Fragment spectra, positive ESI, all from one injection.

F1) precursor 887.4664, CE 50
[96.738, 4477]|[110.071, 9999] = C5H8N3+|[120.081, 7758] = C8H10N+|[196.388, 4145]
-> [M+H]+ of C47H58N12O6; probably Examorelin, Cc1[nH]c2ccccc2c1CC(NC(=O)C(N)Cc1cnc[nH]1)C(=O)NC(C)C(=O)NC(Cc1c[nH]c2ccccc12)C(=O)NC(Cc1ccccc1)C(=O)NC(CCCCN)C(N)=O or a near isomer. A better scan would help confirm this. Confidence 0.76. The spectrum may be mixed. Retention time: 1029 s.
Ranked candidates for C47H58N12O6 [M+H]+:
  Examorelin, Cc1[nH]c2ccccc2c1CC(NC(=O)C(N)Cc1cnc[nH]1)C(=O)NC(C)C(=O)NC(Cc1c[nH]c2ccccc12)C(=O)NC(Cc1ccccc1)C(=O)NC(CCCCN)C(N)=O: 76%
  something else: 24%

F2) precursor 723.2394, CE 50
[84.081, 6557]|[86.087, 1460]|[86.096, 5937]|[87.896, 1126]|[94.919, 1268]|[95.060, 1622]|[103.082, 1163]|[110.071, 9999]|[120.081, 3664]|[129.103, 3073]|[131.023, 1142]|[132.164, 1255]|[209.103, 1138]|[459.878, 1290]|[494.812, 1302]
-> Small ions: 129.103 C6H13N2O+, 120.081 C8H10N+, 110.071 C5H8N3+, 95.060 C5H7N2+, 86.096 C5H12N+, 84.081 C5H10N+. Possible markers: 120.081 (phenylalanine immonium), 110.071 (histidine immonium), 86.096 (leucine or isoleucine immonium). No formula scored well. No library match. The spectrum may be mixed. Retention time: 1030 s.

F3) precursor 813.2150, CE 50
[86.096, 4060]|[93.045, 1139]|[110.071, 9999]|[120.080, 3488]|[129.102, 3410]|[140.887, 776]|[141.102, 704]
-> Small ions: 141.102 C7H13N2O+, 129.102 C6H13N2O+, 120.080 C8H10N+, 110.071 C5H8N3+, 93.045 C5H5N2+, 86.096 C5H12N+. Possible markers: 120.080 (phenylalanine immonium), 110.071 (histidine immonium), 86.096 (leucine or isoleucine immonium). No formula scored well. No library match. The spectrum may be mixed. Retention time: 1030 s.

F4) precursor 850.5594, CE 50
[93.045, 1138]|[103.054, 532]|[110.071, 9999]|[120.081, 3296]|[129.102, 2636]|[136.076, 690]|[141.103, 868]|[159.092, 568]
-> Small ions: 159.092 C10H11N2+, 129.102 C6H13N2O+, 120.081 C8H10N+, 110.071 C5H8N3+, 103.054 C8H7+, 93.045 C5H5N2+. Possible markers: 120.081 (phenylalanine immonium), 110.071 (histidine immonium). No formula scored well. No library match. The spectrum may be mixed. Retention time: 1030 s.

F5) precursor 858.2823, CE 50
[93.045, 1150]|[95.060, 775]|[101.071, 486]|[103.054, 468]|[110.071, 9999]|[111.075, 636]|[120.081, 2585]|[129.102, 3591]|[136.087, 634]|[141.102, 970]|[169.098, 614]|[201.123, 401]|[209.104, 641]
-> Small ions: 141.102 C7H13N2O+, 129.102 C6H13N2O+, 120.081 C8H10N+, 110.071 C5H8N3+, 95.060 C5H7N2+, 93.045 C5H5N2+. Possible markers: 120.081 (phenylalanine immonium), 110.071 (histidine immonium). No formula scored well. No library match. The spectrum may be mixed. Retention time: 1030 s.

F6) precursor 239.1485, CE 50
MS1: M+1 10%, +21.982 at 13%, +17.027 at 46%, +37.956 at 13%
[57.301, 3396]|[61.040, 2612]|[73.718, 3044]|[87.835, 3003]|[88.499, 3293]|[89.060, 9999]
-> Composition C10H23O6+; not identified further. A better scan would help confirm this. Much of the strong signal is not assigned to this ion. Retention time: 1030 s.

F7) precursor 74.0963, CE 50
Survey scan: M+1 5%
[46.065, 1113] = C2H8N+ (C2H4 lost)|[56.049, 109]|[57.033, 77]|[74.096, 9999] = C4H12N+ precursor
-> Composition C4H12N+; not identified further. Likely class: Organonitrogen compounds. Confidence 1.00. Retention time: 1030 s.

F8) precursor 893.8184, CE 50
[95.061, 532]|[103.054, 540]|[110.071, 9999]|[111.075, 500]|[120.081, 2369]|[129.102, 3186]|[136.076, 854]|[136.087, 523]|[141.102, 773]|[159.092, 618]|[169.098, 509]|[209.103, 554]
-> Small ions: 141.102 C7H13N2O+, 136.076 C8H10NO+, 129.102 C6H13N2O+, 120.081 C8H10N+, 110.071 C5H8N3+, 103.054 C8H7+, 95.061 C5H7N2+. Possible markers: 120.081 (phenylalanine immonium), 110.071 (histidine immonium). No formula scored well. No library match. The spectrum may be mixed. Retention time: 1030 s.

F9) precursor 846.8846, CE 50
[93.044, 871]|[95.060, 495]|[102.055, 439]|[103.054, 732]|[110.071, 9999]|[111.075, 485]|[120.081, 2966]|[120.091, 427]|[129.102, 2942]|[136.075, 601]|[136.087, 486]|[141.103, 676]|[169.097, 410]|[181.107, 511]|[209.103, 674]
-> Small ions: 129.102 C6H13N2O+, 120.081 C8H10N+, 110.071 C5H8N3+, 103.054 C8H7+, 93.044 C5H5N2+. Possible markers: 120.081 (phenylalanine immonium), 110.071 (histidine immonium). No formula scored well. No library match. The spectrum may be mixed. Retention time: 1031 s.

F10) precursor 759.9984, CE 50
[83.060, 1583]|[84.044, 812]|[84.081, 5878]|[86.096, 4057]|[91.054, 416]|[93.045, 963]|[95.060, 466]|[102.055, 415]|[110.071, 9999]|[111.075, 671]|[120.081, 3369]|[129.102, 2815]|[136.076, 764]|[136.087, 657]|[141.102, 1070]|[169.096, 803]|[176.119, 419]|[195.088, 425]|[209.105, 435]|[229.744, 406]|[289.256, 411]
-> Small ions: 141.102 C7H13N2O+, 136.087 C7H10N3+, 136.076 C8H10NO+, 129.102 C6H13N2O+, 120.081 C8H10N+, 110.071 C5H8N3+, 93.045 C5H5N2+, 86.096 C5H12N+, 84.081 C5H10N+, 84.044 C4H6NO+, 83.060 C4H7N2+. Possible markers: 120.081 (phenylalanine immonium), 110.071 (histidine immonium), 86.096 (leucine or isoleucine immonium). No formula scored well. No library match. The spectrum may be mixed. Retention time: 1031 s.

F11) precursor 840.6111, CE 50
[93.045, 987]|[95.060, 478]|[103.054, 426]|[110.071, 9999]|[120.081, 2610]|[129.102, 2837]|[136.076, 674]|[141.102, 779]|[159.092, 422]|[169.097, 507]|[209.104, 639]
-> Small ions: 169.097 C8H13N2O2+, 141.102 C7H13N2O+, 136.076 C8H10NO+, 129.102 C6H13N2O+, 120.081 C8H10N+, 110.071 C5H8N3+, 93.045 C5H5N2+. Possible markers: 120.081 (phenylalanine immonium), 110.071 (histidine immonium). No formula scored well. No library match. The spectrum may be mixed. Retention time: 1031 s.

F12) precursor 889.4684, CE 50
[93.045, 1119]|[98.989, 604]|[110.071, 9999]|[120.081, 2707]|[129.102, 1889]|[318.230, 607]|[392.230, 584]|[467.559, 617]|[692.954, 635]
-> Small ions: 129.102 C6H13N2O+, 120.081 C8H10N+, 110.071 C5H8N3+, 93.045 C5H5N2+. Possible markers: 120.081 (phenylalanine immonium), 110.071 (histidine immonium). No formula scored well. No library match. The spectrum may be mixed. Retention time: 1031 s.

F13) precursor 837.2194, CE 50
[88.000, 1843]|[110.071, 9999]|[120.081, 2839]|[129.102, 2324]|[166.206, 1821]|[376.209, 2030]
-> Small ions: 129.102 C6H13N2O+, 110.071 C5H8N3+. Possible markers: 110.071 (histidine immonium). No formula scored well. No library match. The spectrum may be mixed. Retention time: 1031 s.

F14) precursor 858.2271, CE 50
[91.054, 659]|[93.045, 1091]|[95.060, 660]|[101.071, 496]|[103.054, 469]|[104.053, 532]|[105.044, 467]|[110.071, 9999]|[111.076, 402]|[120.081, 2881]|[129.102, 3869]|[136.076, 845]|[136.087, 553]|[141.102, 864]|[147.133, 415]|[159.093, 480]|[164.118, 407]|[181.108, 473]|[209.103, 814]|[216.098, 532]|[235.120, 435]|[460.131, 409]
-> Small ions: 141.102 C7H13N2O+, 136.087 C7H10N3+, 136.076 C8H10NO+, 129.102 C6H13N2O+, 120.081 C8H10N+, 110.071 C5H8N3+, 95.060 C5H7N2+, 93.045 C5H5N2+, 91.054 C7H7+. Possible markers: 120.081 (phenylalanine immonium), 110.071 (histidine immonium). No formula scored well. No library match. The spectrum may be mixed. Retention time: 1031 s.

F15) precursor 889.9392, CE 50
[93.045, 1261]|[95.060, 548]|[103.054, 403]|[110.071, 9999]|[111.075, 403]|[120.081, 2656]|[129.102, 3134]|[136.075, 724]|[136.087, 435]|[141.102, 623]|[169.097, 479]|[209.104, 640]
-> Small ions: 141.102 C7H13N2O+, 136.075 C8H10NO+, 129.102 C6H13N2O+, 120.081 C8H10N+, 110.071 C5H8N3+, 95.060 C5H7N2+, 93.045 C5H5N2+. Possible markers: 120.081 (phenylalanine immonium), 110.071 (histidine immonium). No formula scored well. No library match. The spectrum may be mixed. Retention time: 1031 s.

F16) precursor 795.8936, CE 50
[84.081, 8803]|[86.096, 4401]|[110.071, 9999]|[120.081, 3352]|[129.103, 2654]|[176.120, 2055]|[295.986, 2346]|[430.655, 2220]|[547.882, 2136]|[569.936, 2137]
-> Small ions: 120.081 C8H10N+, 110.071 C5H8N3+, 86.096 C5H12N+, 84.081 C5H10N+. Possible markers: 120.081 (phenylalanine immonium), 110.071 (histidine immonium), 86.096 (leucine or isoleucine immonium). No formula scored well. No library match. The spectrum may be mixed. Retention time: 1031 s.

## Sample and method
Instrument: Thermo Orbitrap Exploris 240
This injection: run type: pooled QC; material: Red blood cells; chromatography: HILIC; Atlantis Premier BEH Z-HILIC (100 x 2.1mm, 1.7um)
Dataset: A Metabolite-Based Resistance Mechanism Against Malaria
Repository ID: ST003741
